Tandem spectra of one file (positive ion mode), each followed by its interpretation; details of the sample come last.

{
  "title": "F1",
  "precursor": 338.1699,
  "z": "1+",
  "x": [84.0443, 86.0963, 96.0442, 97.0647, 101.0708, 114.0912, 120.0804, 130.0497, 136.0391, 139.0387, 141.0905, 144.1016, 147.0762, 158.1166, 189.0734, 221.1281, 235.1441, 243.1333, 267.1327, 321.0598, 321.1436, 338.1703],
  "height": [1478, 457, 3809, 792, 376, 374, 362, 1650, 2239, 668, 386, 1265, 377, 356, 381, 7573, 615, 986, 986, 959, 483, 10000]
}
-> Tentative formulas, best first: C16H24N3O5+, score 0.89. Top candidate: [M+H]+ of C16H23N3O5. If C16H24N3O5+: peaks explained: 321.1436 C16H21N2O5+, 267.1327 C13H19N2O4+, 243.1333 C11H19N2O4+, 235.1441 C13H19N2O2+, 221.1281 C12H17N2O2+, 158.1166 C8H16NO2+, 147.0762 C5H11N2O3+, 144.1016 C7H14NO2+, 141.0905 C8H13O2+, 139.0387 C7H7O3+, 136.0391 C7H6NO2+, 130.0497 C5H8NO3+, 120.0804 C8H10N+, 114.0912 C6H12NO+, 101.0708 C4H9N2O+, 97.0647 C6H9O+, 96.0442 C5H6NO+, 86.0963 C5H12N+, 84.0443 C4H6NO+. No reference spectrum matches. Retention 1.1 min.

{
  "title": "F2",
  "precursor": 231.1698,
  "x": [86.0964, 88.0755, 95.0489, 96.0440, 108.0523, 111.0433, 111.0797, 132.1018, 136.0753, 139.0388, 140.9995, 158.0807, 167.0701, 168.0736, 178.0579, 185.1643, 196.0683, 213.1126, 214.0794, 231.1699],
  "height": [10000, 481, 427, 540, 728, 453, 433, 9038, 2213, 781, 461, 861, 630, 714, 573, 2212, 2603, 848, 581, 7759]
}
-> Ion C11H23N2O3+, likely [M+H]+ of C11H22N2O3; structure open. Confidence 0.93. Retention 1.1 min.
Possible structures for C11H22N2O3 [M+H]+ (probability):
Valylleucine, CC(C)CC(NC(=O)C(N)C(C)C)C(=O)O (25%)
ValylIsoleucine, CCC(C)C(NC(=O)C(N)C(C)C)C(=O)O (11%)
Leucylvaline, CC(C)CC(N)C(=O)NC(C(=O)O)C(C)C (4%)
other (60%)
Assigned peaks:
86.0964 = C5H12N+
88.0755 = C4H10NO+
95.0489 = C6H7O+
96.0440 = C5H6NO+
111.0433 = C6H7O2+
111.0797 = C7H11O+
132.1018 = C6H14NO2+
136.0753 = C8H10NO+
158.0807 = C7H12NO3+
185.1643 = C10H21N2O+
231.1699 = C11H23N2O3+ (precursor)

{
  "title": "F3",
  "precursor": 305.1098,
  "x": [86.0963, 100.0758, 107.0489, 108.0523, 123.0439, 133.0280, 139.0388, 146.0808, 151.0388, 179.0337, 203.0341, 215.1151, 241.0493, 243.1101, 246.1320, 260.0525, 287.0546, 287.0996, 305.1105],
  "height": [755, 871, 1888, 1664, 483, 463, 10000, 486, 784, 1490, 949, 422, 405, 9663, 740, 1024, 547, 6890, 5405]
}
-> Tentative composition C13H18N2NaO5+. Confidence 0.85. Retention 1.2 min.
Assigned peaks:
86.0963 = C5H12N+
100.0758 = C5H10NO+
107.0489 = C7H7O+
123.0439 = C7H7O2+
133.0280 = C8H5O2+
139.0388 = C7H7O3+
146.0808 = C6H12NO3+
151.0388 = C8H7O3+
179.0337 = C9H7O4+
203.0341 = C11H7O4+
215.1151 = C11H16N2NaO+
243.1101 = C12H16N2NaO2+
260.0525 = C11H11NNaO5+
287.0996 = C13H16N2NaO4+
305.1105 = C13H18N2NaO5+ (precursor)

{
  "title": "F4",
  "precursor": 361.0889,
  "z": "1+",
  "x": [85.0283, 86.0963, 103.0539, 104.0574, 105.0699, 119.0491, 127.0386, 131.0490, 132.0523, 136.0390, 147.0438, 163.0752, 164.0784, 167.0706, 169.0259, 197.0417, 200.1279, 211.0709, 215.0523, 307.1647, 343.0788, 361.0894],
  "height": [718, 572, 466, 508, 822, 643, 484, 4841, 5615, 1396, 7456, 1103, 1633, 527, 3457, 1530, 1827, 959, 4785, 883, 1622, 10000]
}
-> Tentatively O=C(C=Cc1ccc(O)cc1)OC1CC(O)(C(=O)O)CC(O)C1O or a related isomer (C16H18O8, [M+Na]+). Confidence 0.68. Retention 1.3 min.
Possible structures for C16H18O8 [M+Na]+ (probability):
O=C(C=Cc1ccc(O)cc1)OC1CC(O)(C(=O)O)CC(O)C1O (36%)
4-P-Coumaroylquinic acid, O=C(C=Cc1ccc(O)cc1)OC1C(O)CC(O)(C(=O)O)CC1O (3%)
O=C(C=Cc1cccc(O)c1)OC1CC(O)(C(=O)O)CC(O)C1O (in silico) (3%)
other (58%)
Assigned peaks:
85.0283 = C4H5O2+
103.0539 = C8H7+
105.0699 = C8H9+
119.0491 = C8H7O+
127.0386 = C6H7O3+
131.0490 = C9H7O+
147.0438 = C9H7O2+
163.0752 = C10H11O2+
167.0706 = C9H11O3+
169.0259 = C9H6NaO2+
197.0417 = C7H10NaO5+
215.0523 = C7H12NaO6+
343.0788 = C16H16NaO7+
361.0894 = C16H18NaO8+ (precursor)

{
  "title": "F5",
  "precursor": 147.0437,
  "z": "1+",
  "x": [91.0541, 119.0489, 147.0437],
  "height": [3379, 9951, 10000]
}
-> Ion formula C9H7O2+; adduct and structure open. Confidence 1.00. Retention 1.3 min.
Assigned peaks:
91.0541 = C7H7+
119.0489 = C8H7O+
147.0437 = C9H7O2+ (precursor)

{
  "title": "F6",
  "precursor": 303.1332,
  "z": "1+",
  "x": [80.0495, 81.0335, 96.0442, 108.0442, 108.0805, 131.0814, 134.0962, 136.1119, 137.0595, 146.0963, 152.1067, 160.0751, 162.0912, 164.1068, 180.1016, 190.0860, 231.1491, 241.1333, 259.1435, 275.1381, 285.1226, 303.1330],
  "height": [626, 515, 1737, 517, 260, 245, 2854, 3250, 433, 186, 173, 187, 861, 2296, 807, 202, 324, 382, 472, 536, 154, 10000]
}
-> Ion C16H19N2O4+, likely [M+H]+ of C16H18N2O4; structure open. A better scan would help confirm this. Confidence 0.79. Retention 1.4 min.
Assigned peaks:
80.0495 = C5H6N+
81.0335 = C5H5O+
96.0442 = C5H6NO+
108.0442 = C6H6NO+
108.0805 = C7H10N+
131.0814 = C5H11N2O2+
134.0962 = C9H12N+
136.1119 = C9H14N+
137.0595 = C8H9O2+
146.0963 = C10H12N+
152.1067 = C9H14NO+
160.0751 = C10H10NO+
162.0912 = C10H12NO+
164.1068 = C10H14NO+
180.1016 = C10H14NO2+
190.0860 = C11H12NO2+
231.1491 = C14H19N2O+
241.1333 = C15H17N2O+
259.1435 = C15H19N2O2+
275.1381 = C15H19N2O3+
285.1226 = C16H17N2O3+
303.1330 = C16H19N2O4+ (precursor)

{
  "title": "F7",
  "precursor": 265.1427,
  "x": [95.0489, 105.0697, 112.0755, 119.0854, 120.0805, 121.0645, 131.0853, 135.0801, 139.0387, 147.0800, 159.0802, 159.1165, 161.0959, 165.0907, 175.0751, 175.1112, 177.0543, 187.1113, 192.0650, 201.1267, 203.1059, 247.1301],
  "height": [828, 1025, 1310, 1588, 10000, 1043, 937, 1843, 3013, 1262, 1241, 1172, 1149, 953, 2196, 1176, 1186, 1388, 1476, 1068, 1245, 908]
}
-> Neutral losses: CH2O2 + H2O to 201.1267, C6H10O4 to 119.0854. Low-mass fragments fit 159.1165 C12H15+, 139.0387 C7H7O3+, 135.0801 C9H11O+, 131.0853 C10H11+, 121.0645 C8H9O+, 120.0805 C8H10N+, 119.0854 C9H11+, 112.0755 C6H10NO+, 105.0697 C8H9+, 95.0489 C6H7O+. Possible markers: 120.0805 (phenylalanine immonium). No formula scored well. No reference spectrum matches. Retention 1.4 min.

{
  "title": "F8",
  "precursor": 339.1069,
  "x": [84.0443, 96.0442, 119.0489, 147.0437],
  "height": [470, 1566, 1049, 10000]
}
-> Tentatively 4-P-Coumaroylquinic acid, O=C(C=Cc1ccc(O)cc1)OC1C(O)CC(O)(C(=O)O)CC1O or a related isomer (C16H18O8, [M+H]+). Confidence 0.54. Retention 1.5 min.
Possible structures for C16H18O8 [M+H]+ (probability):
O=C(C=Cc1ccc(O)cc1)OC1CC(O)(C(=O)O)CC(O)C1O (23%)
4-P-Coumaroylquinic acid, O=C(C=Cc1ccc(O)cc1)OC1C(O)CC(O)(C(=O)O)CC1O (12%)
O=C(C=Cc1ccc(O)cc1)OC1(C(=O)O)CC(O)C(O)C(O)C1 (5%)
O=C(C=Cc1ccc(O)cc1)OC(=O)C1(O)CC(O)C(O)C(O)C1 (4%)
other (56%)
Assigned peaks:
119.0489 = C8H7O+
147.0437 = C9H7O2+

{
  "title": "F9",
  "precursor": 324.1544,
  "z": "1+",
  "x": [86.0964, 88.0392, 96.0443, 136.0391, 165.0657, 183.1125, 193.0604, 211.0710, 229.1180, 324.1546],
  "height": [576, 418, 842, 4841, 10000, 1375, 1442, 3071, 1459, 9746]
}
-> Ion C15H22N3O5+, likely [M]+ of C15H22N3O5; structure open. Class: Carboxylic acids and derivatives. Confidence 0.78. Retention 1.5 min.
Possible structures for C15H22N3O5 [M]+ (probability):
CC(C)CC(NC(=O)CNC(=O)C[n+]1cccc(O)c1)C(=O)O (in silico) (16%)
other (84%)
Assigned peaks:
86.0964 = C5H12N+
88.0392 = C3H6NO2+
96.0443 = C5H6NO+
136.0391 = C7H6NO2+
165.0657 = C8H9N2O2+
183.1125 = C9H15N2O2+
193.0604 = C9H9N2O3+
211.0710 = C9H11N2O4+
229.1180 = C10H17N2O4+
324.1546 = C15H22N3O5+ (precursor)

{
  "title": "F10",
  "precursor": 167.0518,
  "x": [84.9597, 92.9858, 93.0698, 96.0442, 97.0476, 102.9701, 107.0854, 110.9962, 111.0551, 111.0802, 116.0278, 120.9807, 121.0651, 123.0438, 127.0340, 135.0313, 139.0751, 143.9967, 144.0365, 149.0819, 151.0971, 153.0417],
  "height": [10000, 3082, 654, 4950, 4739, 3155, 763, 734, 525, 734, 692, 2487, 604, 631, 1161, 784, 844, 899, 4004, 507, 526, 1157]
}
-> Low-mass fragments fit 121.0651 C8H9O+, 107.0854 C8H11+, 93.0698 C7H9+. No formula scored well. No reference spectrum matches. Retention 1.6 min.

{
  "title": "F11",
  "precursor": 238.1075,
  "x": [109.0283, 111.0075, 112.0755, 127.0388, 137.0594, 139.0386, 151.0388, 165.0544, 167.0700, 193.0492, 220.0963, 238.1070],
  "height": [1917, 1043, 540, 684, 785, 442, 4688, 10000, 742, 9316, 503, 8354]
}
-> Tentative composition C12H16NO4+. Confidence 0.67. Retention 1.6 min.
Assigned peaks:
109.0283 = C6H5O2+
111.0075 = C5H3O3+
112.0755 = C6H10NO+
127.0388 = C6H7O3+
137.0594 = C8H9O2+
139.0386 = C7H7O3+
151.0388 = C8H7O3+
165.0544 = C9H9O3+
167.0700 = C9H11O3+
193.0492 = C10H9O4+
220.0963 = C12H14NO3+
238.1070 = C12H16NO4+ (precursor)

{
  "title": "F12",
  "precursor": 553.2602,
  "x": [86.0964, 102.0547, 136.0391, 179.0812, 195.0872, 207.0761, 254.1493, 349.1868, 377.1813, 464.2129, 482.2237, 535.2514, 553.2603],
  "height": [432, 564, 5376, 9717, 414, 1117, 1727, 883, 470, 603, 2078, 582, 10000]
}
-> Low-mass fragments fit 102.0547 C4H8NO2+. No formula scored well. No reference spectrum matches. Retention 1.6 min.

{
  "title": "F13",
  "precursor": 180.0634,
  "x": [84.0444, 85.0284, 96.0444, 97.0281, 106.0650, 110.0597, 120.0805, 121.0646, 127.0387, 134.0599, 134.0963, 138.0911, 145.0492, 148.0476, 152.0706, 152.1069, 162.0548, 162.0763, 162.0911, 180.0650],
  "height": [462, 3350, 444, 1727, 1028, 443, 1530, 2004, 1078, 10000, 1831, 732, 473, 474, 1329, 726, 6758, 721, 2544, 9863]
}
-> Ion C9H10NO3+, likely [M+H]+ of C9H9NO3; structure open. Confidence 0.80. Retention 1.6 min.
Assigned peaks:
84.0444 = C4H6NO+
85.0284 = C4H5O2+
96.0444 = C5H6NO+
97.0281 = C5H5O2+
106.0650 = C7H8N+
110.0597 = C6H8NO+
121.0646 = C8H9O+
127.0387 = C6H7O3+
134.0599 = C8H8NO+
152.0706 = C8H10NO2+
162.0548 = C9H8NO2+
180.0650 = C9H10NO3+ (precursor)

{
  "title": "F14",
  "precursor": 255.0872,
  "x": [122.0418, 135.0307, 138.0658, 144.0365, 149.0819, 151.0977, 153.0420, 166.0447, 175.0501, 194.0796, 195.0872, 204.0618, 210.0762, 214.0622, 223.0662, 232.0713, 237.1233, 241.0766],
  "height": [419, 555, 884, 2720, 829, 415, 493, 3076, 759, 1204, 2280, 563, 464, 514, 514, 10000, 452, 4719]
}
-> Low-mass fragments fit 149.0819 C7H9N4+. No formula scored well. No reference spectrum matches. Retention 1.6 min.

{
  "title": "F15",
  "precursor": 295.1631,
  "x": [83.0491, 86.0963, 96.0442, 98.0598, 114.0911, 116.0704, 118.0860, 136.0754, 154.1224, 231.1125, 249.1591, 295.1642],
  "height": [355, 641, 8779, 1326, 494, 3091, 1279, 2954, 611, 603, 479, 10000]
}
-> Low-mass fragments fit 154.1224 C9H16NO+, 136.0754 C8H10NO+, 118.0860 C5H12NO2+, 116.0704 C5H10NO2+, 114.0911 C6H12NO+, 98.0598 C5H8NO+, 96.0442 C5H6NO+, 86.0963 C5H12N+. Possible markers: 136.0754 (tyrosine immonium). No formula scored well. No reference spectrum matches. Retention 1.6 min.

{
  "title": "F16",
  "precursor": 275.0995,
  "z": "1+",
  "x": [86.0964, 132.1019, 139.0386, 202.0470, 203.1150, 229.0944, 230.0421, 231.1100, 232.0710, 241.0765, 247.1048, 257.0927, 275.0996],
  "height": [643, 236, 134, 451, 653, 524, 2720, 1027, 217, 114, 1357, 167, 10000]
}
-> Tentative composition C12H16N2NaO4+. Confidence 0.65. Retention 1.7 min.
Assigned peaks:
86.0964 = C5H12N+
132.1019 = C6H14NO2+
139.0386 = C7H7O3+
202.0470 = C9H9NNaO3+
203.1150 = C10H16N2NaO+
229.0944 = C11H14N2NaO2+
230.0421 = C10H9NNaO4+
231.1100 = C11H16N2NaO2+
247.1048 = C11H16N2NaO3+
275.0996 = C12H16N2NaO4+ (precursor)

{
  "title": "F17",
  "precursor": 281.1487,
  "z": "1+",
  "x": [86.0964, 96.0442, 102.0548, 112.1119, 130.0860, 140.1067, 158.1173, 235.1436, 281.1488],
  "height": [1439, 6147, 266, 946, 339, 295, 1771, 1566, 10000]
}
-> Tentatively 4-methyl-2-(2-pyridin-3-yloxypropanoylamino)pentanoic acid, CC(C)CC(NC(=O)C(C)Oc1cccnc1)C(=O)O or a related isomer (C14H20N2O4, [M+H]+). Class: Carboxylic acids and derivatives. Confidence 0.51. Retention 1.7 min.
Possible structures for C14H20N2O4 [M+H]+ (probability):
4-methyl-2-(2-pyridin-3-yloxypropanoylamino)pentanoic acid, CC(C)CC(NC(=O)C(C)Oc1cccnc1)C(=O)O (42%)
3-methyl-2-(2-pyridin-3-yloxypropanoylamino)pentanoic acid, CCC(C)C(NC(=O)C(C)Oc1cccnc1)C(=O)O (31%)
other (27%)
Assigned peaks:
86.0964 = C5H12N+
96.0442 = C5H6NO+
102.0548 = C4H8NO2+
112.1119 = C7H14N+
130.0860 = C6H12NO2+
140.1067 = C8H14NO+
158.1173 = C8H16NO2+
235.1436 = C13H19N2O2+
281.1488 = C14H21N2O4+ (precursor)

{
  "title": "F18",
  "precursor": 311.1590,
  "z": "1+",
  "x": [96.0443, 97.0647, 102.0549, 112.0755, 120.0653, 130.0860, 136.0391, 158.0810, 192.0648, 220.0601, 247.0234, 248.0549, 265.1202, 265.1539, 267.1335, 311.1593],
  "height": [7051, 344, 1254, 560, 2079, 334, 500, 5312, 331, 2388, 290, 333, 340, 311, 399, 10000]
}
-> Tentative formulas, best first: C15H23N2O5+, score 0.81. Top candidate: [M+H]+ of C15H22N2O5. If C15H23N2O5+: assigned ions: 267.1335 C13H19N2O4+, 265.1539 C14H21N2O3+, 192.0648 C10H10NO3+, 158.0810 C7H12NO3+, 136.0391 C7H6NO2+, 130.0860 C6H12NO2+, 120.0653 C4H10NO3+, 112.0755 C6H10NO+, 102.0549 C4H8NO2+, 97.0647 C6H9O+, 96.0443 C5H6NO+. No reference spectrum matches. Retention 1.8 min.

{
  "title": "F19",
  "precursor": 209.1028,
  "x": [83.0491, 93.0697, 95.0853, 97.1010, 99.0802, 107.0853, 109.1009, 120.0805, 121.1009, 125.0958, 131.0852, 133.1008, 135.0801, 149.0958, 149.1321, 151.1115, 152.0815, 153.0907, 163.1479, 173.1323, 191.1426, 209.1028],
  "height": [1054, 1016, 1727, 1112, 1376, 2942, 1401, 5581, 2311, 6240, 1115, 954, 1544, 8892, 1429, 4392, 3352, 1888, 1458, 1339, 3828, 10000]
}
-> Tentative composition C9H13N4O2+. This spectrum alone may not be enough to confirm it. Retention 1.9 min.

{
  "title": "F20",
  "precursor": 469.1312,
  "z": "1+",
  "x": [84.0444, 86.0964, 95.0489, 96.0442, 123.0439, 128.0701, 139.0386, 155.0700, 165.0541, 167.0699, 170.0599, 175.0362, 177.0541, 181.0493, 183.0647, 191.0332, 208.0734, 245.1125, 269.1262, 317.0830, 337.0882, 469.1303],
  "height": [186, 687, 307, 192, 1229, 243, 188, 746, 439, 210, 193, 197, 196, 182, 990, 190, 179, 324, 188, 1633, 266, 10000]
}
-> Neutral losses: C5H8O4 to 337.0882. Low-mass fragments fit 155.0700 C8H11O3+, 139.0386 C7H7O3+, 128.0701 C6H10NO2+, 123.0439 C7H7O2+, 96.0442 C5H6NO+, 95.0489 C6H7O+, 86.0964 C5H12N+, 84.0444 C4H6NO+. Possible markers: 86.0964 (leucine or isoleucine immonium). No formula scored well. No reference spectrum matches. Retention 2.0 min.

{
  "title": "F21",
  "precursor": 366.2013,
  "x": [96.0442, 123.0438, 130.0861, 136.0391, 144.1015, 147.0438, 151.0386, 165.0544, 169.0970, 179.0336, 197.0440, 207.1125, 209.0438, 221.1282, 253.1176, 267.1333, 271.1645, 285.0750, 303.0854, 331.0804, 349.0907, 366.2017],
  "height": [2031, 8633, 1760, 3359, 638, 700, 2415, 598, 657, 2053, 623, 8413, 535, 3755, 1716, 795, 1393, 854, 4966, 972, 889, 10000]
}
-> Tentative composition C18H28N3O5+. Confidence 0.53. Retention 2.0 min.
Assigned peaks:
96.0442 = C5H6NO+
123.0438 = C7H7O2+
130.0861 = C6H12NO2+
136.0391 = C7H6NO2+
144.1015 = C7H14NO2+
147.0438 = C9H7O2+
151.0386 = C8H7O3+
165.0544 = C9H9O3+
169.0970 = C8H13N2O2+
179.0336 = C9H7O4+
197.0440 = C9H9O5+
207.1125 = C11H15N2O2+
209.0438 = C10H9O5+
221.1282 = C12H17N2O2+
253.1176 = C12H17N2O4+
267.1333 = C13H19N2O4+
271.1645 = C13H23N2O4+
366.2017 = C18H28N3O5+ (precursor)

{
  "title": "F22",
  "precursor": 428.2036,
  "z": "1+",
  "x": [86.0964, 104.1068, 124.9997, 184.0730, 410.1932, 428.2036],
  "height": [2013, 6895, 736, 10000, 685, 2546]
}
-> Probably LPC 9:1;O2, C17H34NO9P, as [M+H]+. Confidence 0.78. Retention 2.1 min.
Assigned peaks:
86.0964 = C5H12N+
104.1068 = C5H14NO+
124.9997 = C2H6O4P+
184.0730 = C5H15NO4P+
410.1932 = C17H33NO8P+
428.2036 = C17H35NO9P+ (precursor)

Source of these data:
Acquired on: Q Exactive
Study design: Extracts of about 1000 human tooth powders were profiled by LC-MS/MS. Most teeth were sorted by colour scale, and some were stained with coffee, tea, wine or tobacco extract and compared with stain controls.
Run details: method: C18 reverse phase, ESI positive, Q Exactive; extract: methanol-water (1:1); run type: standard; material: tea stain extract
Project: phase2 1000 teeth
Repository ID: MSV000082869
